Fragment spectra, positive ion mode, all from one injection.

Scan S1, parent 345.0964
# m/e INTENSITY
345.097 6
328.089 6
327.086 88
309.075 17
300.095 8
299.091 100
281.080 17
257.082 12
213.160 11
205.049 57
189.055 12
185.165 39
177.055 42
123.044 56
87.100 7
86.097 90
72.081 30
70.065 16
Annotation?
Losses from the precursor: H2O to 327.086, 2 H2O to 309.075, CH2O2 to 299.091, CH2O2 + H2O to 281.080. Small ions: 123.044 C7H7O2+, 86.097 C5H12N+, 72.081 C4H10N+, 70.065 C4H8N+. Often a marker: 86.097 (leucine or isoleucine immonium), 70.065 (proline immonium); isomers are possible. Eluted at 2.8 min.

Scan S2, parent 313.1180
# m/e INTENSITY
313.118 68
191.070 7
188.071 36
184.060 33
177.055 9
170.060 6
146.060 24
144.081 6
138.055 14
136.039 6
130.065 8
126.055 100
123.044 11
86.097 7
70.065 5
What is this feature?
[M+H]+ of C17H16N2O4; best candidate, uncertain: Calipyridone C, Cc1cc(O)cc(=O)n1C(Cc1c[nH]c2ccccc12)C(=O)O. (p = 0.50). Eluted at 2.7 min.
Structure candidates for C17H16N2O4 [M+H]+, most likely first: Calipyridone C, Cc1cc(O)cc(=O)n1C(Cc1c[nH]c2ccccc12)C(=O)O 50% | 2-(2,6-dihydroxyanilino)-3-(1H-indol-3-yl)propanoic acid, O=C(O)C(Cc1c[nH]c2ccccc12)Nc1c(O)cccc1O 3% | something else 47%

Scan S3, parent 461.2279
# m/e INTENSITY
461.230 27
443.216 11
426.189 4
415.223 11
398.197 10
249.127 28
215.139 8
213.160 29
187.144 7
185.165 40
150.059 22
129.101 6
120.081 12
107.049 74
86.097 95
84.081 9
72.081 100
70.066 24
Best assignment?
Likely formula C24H32N2O7 ([M+H]+, ion C24H33N2O7+). A better scan would help confirm this. (p = 0.81). Eluted at 2.8 min.

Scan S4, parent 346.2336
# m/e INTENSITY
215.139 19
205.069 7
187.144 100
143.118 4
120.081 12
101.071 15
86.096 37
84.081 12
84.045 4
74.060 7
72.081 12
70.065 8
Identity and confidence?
[M+H]+ of C16H31N3O5; a weak lead is Thr-Leu-Ile, CCC(C)C(NC(=O)C(CC(C)C)NC(=O)C(N)C(C)O)C(=O)O or something close to it. Class: Polypeptides. (p = 0.52). Eluted at 2.6 min.
Structure candidates for C16H31N3O5 [M+H]+, most likely first: Thr-Ile-Ile, CCC(C)C(NC(=O)C(NC(=O)C(N)C(C)O)C(C)CC)C(=O)O 18% | Thr-Leu-Ile, CCC(C)C(NC(=O)C(CC(C)C)NC(=O)C(N)C(C)O)C(=O)O 5% | Thr-Ile-Leu, CCC(C)C(NC(=O)C(N)C(C)O)C(=O)NC(CC(C)C)C(=O)O 4% | something else 73%

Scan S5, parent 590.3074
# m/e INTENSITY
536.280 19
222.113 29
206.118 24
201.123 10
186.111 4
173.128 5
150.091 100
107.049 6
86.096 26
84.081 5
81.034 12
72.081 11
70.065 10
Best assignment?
Candidate ion formulas, none certain: C30H44N3O9+ 0.19. Small ions: 150.091 C9H12NO+, 86.096 C5H12N+, 81.034 C5H5O+, 72.081 C4H10N+, 70.065 C4H8N+. Often a marker: 86.096 (leucine or isoleucine immonium); isomers are possible. Eluted at 2.6 min.

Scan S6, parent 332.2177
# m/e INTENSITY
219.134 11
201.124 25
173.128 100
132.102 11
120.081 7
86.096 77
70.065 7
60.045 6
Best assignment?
[M+H]+ of C15H29N3O5; a weak lead is Leu-Ser-Ile, CCC(C)C(NC(=O)C(CO)NC(=O)C(N)CC(C)C)C(=O)O or something close to it. (p = 0.51). Eluted at 2.7 min.
Structure candidates for C15H29N3O5 [M+H]+, most likely first: Ile-Ser-Ile, CCC(C)C(N)C(=O)NC(CO)C(=O)NC(C(=O)O)C(C)CC 11% | Leu-Ser-Leu, CC(C)CC(N)C(=O)NC(CO)C(=O)NC(CC(C)C)C(=O)O 6% | Ile-Ser-Leu, CCC(C)C(N)C(=O)NC(CO)C(=O)NC(CC(C)C)C(=O)O 4% | Leu-Ser-Ile, CCC(C)C(NC(=O)C(CO)NC(=O)C(N)CC(C)C)C(=O)O 4% | something else 75%

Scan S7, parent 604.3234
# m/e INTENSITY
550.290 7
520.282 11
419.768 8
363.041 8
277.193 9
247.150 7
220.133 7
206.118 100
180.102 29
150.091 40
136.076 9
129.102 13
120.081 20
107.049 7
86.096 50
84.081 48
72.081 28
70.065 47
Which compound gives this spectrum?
Small ions: 150.091 C9H12NO+, 86.096 C5H12N+, 84.081 C5H10N+, 72.081 C4H10N+, 70.065 C4H8N+. Often a marker: 86.096 (leucine or isoleucine immonium), 84.081 (lysine or pipecolate immonium), 70.065 (proline immonium); isomers are possible. Eluted at 2.8 min.

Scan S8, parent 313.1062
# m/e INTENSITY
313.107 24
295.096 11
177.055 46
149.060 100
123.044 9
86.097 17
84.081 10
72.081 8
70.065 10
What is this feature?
Candidate ion formulas, none certain: C13H18ClN4O3+ 0.14. Losses from the precursor: H2O to 295.096. Small ions: 123.044 C7H7O2+, 86.097 C5H12N+, 84.081 C5H10N+, 72.081 C4H10N+, 70.065 C4H8N+. Often a marker: 86.097 (leucine or isoleucine immonium); isomers are possible. Eluted at 2.6 min.

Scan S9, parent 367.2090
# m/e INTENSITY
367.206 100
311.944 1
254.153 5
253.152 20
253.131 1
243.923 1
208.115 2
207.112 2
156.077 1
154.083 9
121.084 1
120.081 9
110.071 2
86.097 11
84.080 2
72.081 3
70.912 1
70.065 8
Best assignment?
Small ions: 120.081 C8H10N+, 86.097 C5H12N+, 84.080 C5H10N+, 72.081 C4H10N+, 70.065 C4H8N+. Often a marker: 120.081 (phenylalanine immonium), 86.097 (leucine or isoleucine immonium), 70.065 (proline immonium); isomers are possible. Eluted at 2.9 min.

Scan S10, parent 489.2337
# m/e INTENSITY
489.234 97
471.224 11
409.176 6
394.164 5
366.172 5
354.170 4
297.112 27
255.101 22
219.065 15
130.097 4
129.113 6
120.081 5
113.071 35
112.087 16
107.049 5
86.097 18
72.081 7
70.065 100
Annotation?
Best ion formula, uncertain: C24H33N4O7+. A better scan would help confirm this. (p = 0.69). Eluted at 2.8 min.

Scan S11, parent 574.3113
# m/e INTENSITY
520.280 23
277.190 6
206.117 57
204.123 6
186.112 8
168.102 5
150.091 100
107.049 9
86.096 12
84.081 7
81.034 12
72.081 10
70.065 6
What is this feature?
Candidate ion formulas, none certain: C30H44N3O8+ 0.41. Losses from the precursor: 3 H2O to 520.280. Small ions: 150.091 C9H12NO+, 107.049 C7H7O+, 86.096 C5H12N+, 81.034 C5H5O+, 72.081 C4H10N+. Eluted at 2.8 min.

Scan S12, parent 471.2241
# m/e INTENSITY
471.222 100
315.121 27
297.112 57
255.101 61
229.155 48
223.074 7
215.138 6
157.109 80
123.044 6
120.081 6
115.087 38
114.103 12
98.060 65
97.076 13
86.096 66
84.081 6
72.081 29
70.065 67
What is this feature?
Small ions: 157.109 C6H13N4O+, 115.087 C5H11N2O+, 98.060 C5H8NO+, 86.096 C5H12N+, 70.065 C4H8N+. Often a marker: 86.096 (leucine or isoleucine immonium), 70.065 (proline immonium); isomers are possible. Eluted at 3.0 min.

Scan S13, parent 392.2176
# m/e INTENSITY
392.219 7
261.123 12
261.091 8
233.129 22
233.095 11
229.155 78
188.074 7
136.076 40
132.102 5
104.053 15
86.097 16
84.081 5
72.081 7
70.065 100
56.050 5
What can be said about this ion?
[M+H]+ of C20H29N3O5; a weak lead is Tyr-Pro-Ile, CCC(C)C(NC(=O)C1CCCN1C(=O)C(N)Cc1ccc(O)cc1)C(=O)O or something close to it. (p = 0.53). Eluted at 2.6 min.
Structure candidates for C20H29N3O5 [M+H]+, most likely first: Tyr-Pro-Ile, CCC(C)C(NC(=O)C1CCCN1C(=O)C(N)Cc1ccc(O)cc1)C(=O)O 18% | Tyr-Pro-Leu, CC(C)CC(NC(=O)C1CCCN1C(=O)C(N)Cc1ccc(O)cc1)C(=O)O 18% | something else 64%

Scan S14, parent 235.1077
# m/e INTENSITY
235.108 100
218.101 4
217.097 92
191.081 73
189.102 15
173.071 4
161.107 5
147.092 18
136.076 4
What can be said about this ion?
[M+H]+ of C12H14N2O3; best candidate, uncertain: 4-(2-hydroxyethyl)-6,7-dimethyl-1H-quinoxaline-2,3-dione, Cc1cc2[nH]c(=O)c(=O)n(CCO)c2cc1C. (p = 0.56). Eluted at 2.9 min.
Structure candidates for C12H14N2O3 [M+H]+, most likely first: 4-(2-hydroxyethyl)-6,7-dimethyl-1H-quinoxaline-2,3-dione, Cc1cc2[nH]c(=O)c(=O)n(CCO)c2cc1C 56% | something else 44%

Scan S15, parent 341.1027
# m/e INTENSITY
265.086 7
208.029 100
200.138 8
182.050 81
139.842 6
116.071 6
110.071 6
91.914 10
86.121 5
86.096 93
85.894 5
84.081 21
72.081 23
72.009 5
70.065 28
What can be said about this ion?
Candidate ion formulas, none certain: C12H17N6O4S+ 0.32. Small ions: 110.071 C5H8N3+, 86.096 C5H12N+, 84.081 C5H10N+, 72.081 C4H10N+, 70.065 C4H8N+. Often a marker: 86.096 (leucine or isoleucine immonium), 84.081 (lysine or pipecolate immonium), 70.065 (proline immonium); isomers are possible. Eluted at 2.9 min.

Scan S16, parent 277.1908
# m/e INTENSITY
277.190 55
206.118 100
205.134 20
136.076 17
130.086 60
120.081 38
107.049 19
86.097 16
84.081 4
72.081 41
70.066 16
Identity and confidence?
Best ion formula, uncertain: C16H25N2O2+. (p = 0.70). Eluted at 2.8 min.

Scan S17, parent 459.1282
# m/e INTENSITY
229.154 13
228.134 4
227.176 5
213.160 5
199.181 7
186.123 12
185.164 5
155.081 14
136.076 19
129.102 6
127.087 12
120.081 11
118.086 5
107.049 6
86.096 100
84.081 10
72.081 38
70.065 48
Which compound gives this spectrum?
Best ion formula, uncertain: C16H23N6O8S+. The call may need more than this one scan. (p = 0.52). Eluted at 2.9 min.
Structure candidates for C16H22N6O8S [M+H]+, most likely first: CSc1nc(NC(=O)NC(C(=O)O)C(C)O)c2ncn(C3OC(CO)C(O)C3O)c2n1 20% | something else 80%

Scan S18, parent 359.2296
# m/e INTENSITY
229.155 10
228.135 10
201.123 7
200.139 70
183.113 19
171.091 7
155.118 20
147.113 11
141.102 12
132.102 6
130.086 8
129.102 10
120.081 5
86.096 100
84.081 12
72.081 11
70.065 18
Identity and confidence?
[M+H]+ of C16H30N4O5; a weak lead is Asn-Leu-Ile, CCC(C)C(NC(=O)C(CC(C)C)NC(=O)C(N)CC(N)=O)C(=O)O or something close to it. Class: Polypeptides. (p = 0.52). Eluted at 2.6 min.

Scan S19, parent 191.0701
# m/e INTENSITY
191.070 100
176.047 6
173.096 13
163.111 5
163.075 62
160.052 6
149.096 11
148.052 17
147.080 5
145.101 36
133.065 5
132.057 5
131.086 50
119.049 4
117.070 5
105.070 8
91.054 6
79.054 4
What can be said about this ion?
[M+H-H2O]+ of C11H12O4; a weak lead is 3,4-Dimethoxycinnamic acid, COc1ccc(C=CC(=O)O)cc1OC or something close to it. (p = 0.64). Eluted at 2.6 min.
Structure candidates for C11H12O4 [M+H-H2O]+, most likely first: 3,4-Dimethoxycinnamic acid, COc1ccc(C=CC(=O)O)cc1OC 44% | 3,5-Dimethoxycinnamic acid, COc1cc(C=CC(=O)O)cc(OC)c1 3% | something else 53%

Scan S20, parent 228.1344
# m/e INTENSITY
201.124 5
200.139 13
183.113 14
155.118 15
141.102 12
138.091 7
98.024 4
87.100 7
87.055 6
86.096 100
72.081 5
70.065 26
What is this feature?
Best ion formula, uncertain: C10H18N3O3+. The call may need more than this one scan. (p = 0.74). Eluted at 2.7 min.

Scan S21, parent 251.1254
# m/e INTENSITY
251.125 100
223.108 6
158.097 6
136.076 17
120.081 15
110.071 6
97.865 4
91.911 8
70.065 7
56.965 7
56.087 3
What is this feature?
Small ions: 158.097 C11H12N+, 120.081 C8H10N+, 110.071 C5H8N3+, 70.065 C4H8N+. Often a marker: 120.081 (phenylalanine immonium), 110.071 (histidine immonium), 70.065 (proline immonium); isomers are possible. Eluted at 2.6 min.

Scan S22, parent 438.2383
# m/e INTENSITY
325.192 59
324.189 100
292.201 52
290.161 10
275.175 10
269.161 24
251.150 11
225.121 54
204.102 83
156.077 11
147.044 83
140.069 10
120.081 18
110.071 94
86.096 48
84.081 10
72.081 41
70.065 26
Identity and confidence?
The ion is C25H32N3O4+. (p = 0.98). Eluted at 3.0 min.

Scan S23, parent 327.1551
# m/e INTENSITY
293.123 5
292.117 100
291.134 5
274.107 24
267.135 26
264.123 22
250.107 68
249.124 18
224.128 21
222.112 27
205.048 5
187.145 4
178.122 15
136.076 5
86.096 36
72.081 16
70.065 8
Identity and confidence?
Best ion formula, uncertain: C15H23N2O6+. (p = 0.52). Eluted at 2.9 min.

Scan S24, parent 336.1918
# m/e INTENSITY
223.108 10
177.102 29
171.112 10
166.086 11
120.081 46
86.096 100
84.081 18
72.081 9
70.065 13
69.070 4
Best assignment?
[M+H]+ of C17H25N3O4; a weak lead is Ile-Gly-Phe, CCC(C)C(N)C(=O)NCC(=O)NC(Cc1ccccc1)C(=O)O or something close to it. Class: Polypeptides. (p = 0.59). Eluted at 2.8 min.
Structure candidates for C17H25N3O4 [M+H]+, most likely first: Ile-Gly-Phe, CCC(C)C(N)C(=O)NCC(=O)NC(Cc1ccccc1)C(=O)O 59% | Leu-Gly-Phe, CC(C)CC(N)C(=O)NCC(=O)NC(Cc1ccccc1)C(=O)O 15% | something else 26%

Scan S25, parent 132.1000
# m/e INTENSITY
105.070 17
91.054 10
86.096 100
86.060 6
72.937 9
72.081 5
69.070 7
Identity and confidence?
Likely formula C6H13NO2 ([M+H]+, ion C6H14NO2+). Class: Carboxylic acids and derivatives. (p = 0.85). Eluted at 2.7 min.
Structure candidates for C6H13NO2 [M+H]+, most likely first: Leucine, CC(C)CC(N)C(=O)O 16% | Isoleucine, CCC(C)C(N)C(=O)O 6% | something else 78%

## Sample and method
Species: Mus musculus
MS platform: Q Exactive
Latitude and longitude as deposited: 40.10 N, 107.25 W
Time: day 48
Method: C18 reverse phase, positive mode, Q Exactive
Social defeat: SHC
Strain: C57BL/6N
Material: feces
Treatment: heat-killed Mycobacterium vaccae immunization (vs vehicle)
Setting: normal light:dark cycle
Study: ONR Primary - Stool
Tags: GNPS, stool, sleep, metabolomics
